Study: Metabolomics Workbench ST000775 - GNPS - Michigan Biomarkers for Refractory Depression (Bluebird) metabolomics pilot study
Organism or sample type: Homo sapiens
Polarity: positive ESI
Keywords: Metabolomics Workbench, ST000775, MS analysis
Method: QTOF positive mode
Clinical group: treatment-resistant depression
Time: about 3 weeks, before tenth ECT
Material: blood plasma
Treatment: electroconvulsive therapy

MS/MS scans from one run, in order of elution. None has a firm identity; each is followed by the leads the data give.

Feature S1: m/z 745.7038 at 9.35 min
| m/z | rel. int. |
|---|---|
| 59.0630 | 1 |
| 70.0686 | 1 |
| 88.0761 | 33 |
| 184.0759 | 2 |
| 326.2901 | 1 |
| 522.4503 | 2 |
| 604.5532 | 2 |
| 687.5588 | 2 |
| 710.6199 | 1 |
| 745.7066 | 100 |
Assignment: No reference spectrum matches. Tentative formulas, best first: C44H93N2O6+ 0.42. Small ions: 88.0761 C4H10NO+.

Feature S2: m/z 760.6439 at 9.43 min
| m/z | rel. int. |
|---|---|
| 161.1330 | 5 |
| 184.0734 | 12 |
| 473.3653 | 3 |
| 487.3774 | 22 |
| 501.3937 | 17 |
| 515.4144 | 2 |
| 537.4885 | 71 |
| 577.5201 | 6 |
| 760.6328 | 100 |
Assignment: Ion formula probably C47H86NO6+.
Assigned peaks: m/z 161.1330 C12H17+ | m/z 184.0734 C9H12O4+• | m/z 473.3653 C30H49O4+ | m/z 487.3774 C31H51O4+ | m/z 501.3937 C32H53O4+ | m/z 537.4885 C34H65O4+ | m/z 577.5201 C37H69O4+

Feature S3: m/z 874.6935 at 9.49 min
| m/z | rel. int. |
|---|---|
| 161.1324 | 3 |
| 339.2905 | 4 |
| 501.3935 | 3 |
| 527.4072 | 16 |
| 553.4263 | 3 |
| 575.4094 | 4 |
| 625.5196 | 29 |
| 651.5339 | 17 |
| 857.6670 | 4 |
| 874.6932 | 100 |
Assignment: Ion formula probably C56H92NO6+.
Assigned peaks: m/z 161.1324 C12H17+ | m/z 339.2905 C21H39O3+ | m/z 501.3935 C32H53O4+ | m/z 553.4263 C36H57O4+ | m/z 575.4094 C38H55O4+ | m/z 625.5196 C41H69O4+ | m/z 651.5339 C43H71O4+ | m/z 857.6670 C56H89O6+ (NH3 lost) | m/z 874.6932 C56H92NO6+ precursor

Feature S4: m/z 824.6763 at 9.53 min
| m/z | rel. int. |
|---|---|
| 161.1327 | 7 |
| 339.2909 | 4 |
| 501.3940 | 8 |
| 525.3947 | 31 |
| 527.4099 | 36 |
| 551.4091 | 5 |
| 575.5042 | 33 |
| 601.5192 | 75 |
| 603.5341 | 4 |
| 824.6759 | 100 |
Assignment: Ion formula probably C52H90NO6+.
Assigned peaks: m/z 161.1327 C12H17+ | m/z 339.2909 C21H39O3+ | m/z 501.3940 C32H53O4+ | m/z 525.3947 C34H53O4+ | m/z 527.4099 C34H55O4+ | m/z 551.4091 C36H55O4+ | m/z 575.5042 C37H67O4+ | m/z 601.5192 C39H69O4+ | m/z 603.5341 C39H71O4+ | m/z 824.6759 C52H90NO6+ precursor

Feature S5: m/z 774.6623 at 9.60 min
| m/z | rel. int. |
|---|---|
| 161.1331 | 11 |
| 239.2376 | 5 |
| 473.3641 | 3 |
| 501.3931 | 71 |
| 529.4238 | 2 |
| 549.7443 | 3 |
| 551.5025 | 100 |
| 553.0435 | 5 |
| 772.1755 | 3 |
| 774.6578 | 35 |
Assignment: C48H88NO6+; most likely C48H84O6 as [M+NH4]+. No structure assigned. Class: Glycerolipids.
Candidates for C48H84O6 [M+NH4]+, with the chance of each: 0.30 CCCCCCCCCCCCCCCC(=O)OCC(COC(=O)CCCCCCCCCCCCCCC)OC(=O)C(C)c1ccc(CC(C)C)cc1 | 0.03 CCCCCCCCCCCCCCCC(=O)OCC(COC(=O)C(C)c1ccc(CC(C)C)cc1)OC(=O)CCCCCCCCCCCCCCC (in silico) | 0.67 something else
Assigned peaks: m/z 161.1331 C12H17+ | m/z 239.2376 C16H31O+ | m/z 501.3931 C32H53O4+ | m/z 551.5025 C35H67O4+ | m/z 774.6578 C48H88NO6+ precursor

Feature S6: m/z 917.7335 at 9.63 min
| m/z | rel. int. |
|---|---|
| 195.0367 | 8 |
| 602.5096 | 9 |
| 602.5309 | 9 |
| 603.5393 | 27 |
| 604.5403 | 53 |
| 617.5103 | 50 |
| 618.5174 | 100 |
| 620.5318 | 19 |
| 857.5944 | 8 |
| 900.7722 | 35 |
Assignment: Ion formula probably C58H97N2O6+. This ion alone may not settle the call.

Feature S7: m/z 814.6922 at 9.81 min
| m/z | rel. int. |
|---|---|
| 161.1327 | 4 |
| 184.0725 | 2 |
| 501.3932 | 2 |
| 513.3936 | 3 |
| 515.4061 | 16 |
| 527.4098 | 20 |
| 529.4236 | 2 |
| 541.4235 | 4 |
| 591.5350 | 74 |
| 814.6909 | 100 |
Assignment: Ion formula probably C51H92NO6+.
Assigned peaks: m/z 161.1327 C12H17+ | m/z 513.3936 C33H53O4+ | m/z 527.4098 C34H55O4+ | m/z 541.4235 C35H57O4+ | m/z 591.5350 C38H71O4+ | m/z 814.6909 C51H92NO6+ precursor

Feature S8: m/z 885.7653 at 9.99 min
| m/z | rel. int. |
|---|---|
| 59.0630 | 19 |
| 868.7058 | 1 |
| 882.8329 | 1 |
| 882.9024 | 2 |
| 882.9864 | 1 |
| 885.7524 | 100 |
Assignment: Ion formula C55H101N2O6+; adduct and structure open. This ion alone may not settle the call.

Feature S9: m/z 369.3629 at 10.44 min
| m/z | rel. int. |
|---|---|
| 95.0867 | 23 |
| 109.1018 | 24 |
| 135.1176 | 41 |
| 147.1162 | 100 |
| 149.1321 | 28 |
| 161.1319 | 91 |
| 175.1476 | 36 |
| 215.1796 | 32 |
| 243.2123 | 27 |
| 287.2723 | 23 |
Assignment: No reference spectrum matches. No confident formula. Small ions: 149.1321 C11H17+, 135.1176 C10H15+, 109.1018 C8H13+.

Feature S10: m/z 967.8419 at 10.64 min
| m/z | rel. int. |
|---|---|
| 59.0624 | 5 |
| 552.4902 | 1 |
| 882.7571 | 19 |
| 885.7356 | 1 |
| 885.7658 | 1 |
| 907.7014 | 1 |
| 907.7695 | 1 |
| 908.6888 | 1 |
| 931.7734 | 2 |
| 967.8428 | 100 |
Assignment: Ion formula probably C61H111N2O6+. This ion alone may not settle the call.
Assigned peaks: m/z 882.7571 C56H100NO6+ (C5H11N lost) | m/z 885.7658 C55H101N2O6+ (C6H10 lost) | m/z 967.8428 C61H111N2O6+ precursor

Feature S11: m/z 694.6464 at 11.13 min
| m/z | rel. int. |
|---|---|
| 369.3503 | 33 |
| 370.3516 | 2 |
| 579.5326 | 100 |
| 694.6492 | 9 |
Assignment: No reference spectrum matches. Tentative formulas, best first: C42H84N3O4+ 0.37.

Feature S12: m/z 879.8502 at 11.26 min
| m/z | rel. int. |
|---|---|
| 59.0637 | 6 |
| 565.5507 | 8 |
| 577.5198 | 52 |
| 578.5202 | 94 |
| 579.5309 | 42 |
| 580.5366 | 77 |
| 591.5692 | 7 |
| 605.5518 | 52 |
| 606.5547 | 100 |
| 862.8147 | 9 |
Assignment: Ion formula C55H111N2O5+; adduct and structure open. This ion alone may not settle the call.

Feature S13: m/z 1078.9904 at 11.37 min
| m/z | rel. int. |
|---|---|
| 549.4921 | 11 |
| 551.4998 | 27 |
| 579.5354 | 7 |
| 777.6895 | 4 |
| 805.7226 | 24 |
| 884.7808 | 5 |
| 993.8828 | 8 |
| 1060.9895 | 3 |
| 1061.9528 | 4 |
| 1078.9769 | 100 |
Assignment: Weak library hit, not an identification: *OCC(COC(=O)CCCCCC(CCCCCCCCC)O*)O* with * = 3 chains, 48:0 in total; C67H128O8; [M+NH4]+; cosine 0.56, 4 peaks. No confident formula.

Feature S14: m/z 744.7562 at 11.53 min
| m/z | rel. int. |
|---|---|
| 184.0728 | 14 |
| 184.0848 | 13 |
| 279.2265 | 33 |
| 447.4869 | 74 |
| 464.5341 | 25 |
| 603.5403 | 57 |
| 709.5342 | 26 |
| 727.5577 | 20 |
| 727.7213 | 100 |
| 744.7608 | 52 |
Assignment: Ion formula probably C50H98NO2+. This scan alone may not settle the call.

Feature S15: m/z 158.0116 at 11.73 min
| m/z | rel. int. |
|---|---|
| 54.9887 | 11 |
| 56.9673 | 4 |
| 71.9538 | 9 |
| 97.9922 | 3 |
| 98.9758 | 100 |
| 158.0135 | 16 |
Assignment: Likely inorganic or metal-containing ion.

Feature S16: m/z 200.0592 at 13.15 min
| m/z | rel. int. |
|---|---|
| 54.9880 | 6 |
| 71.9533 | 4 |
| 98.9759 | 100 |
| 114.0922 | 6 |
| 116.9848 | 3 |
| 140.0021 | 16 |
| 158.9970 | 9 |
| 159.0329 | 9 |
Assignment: Likely calcium adduct ion: CaC7H14NO3+.

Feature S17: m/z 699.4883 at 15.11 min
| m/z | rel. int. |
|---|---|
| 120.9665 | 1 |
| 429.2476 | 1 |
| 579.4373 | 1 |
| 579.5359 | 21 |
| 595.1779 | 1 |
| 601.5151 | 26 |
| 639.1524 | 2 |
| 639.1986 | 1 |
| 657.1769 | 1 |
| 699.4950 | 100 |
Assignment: C37H73NaO8P+; most likely C37H73O8P as [M+Na]+. No structure assigned. Class: Glycerophospholipids.
Assigned peaks: m/z 579.5359 C35H72NaO4+ | m/z 601.5151 C37H70NaO4+ (H3PO4 lost) | m/z 699.4950 C37H73NaO8P+ precursor

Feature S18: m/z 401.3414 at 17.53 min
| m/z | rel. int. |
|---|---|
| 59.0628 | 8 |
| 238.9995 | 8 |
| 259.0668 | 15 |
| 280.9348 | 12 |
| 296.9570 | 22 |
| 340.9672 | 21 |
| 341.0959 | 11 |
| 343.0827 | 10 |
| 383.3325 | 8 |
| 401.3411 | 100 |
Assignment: Ion formula probably C27H45O2+. This spectrum alone may not be enough to confirm it.
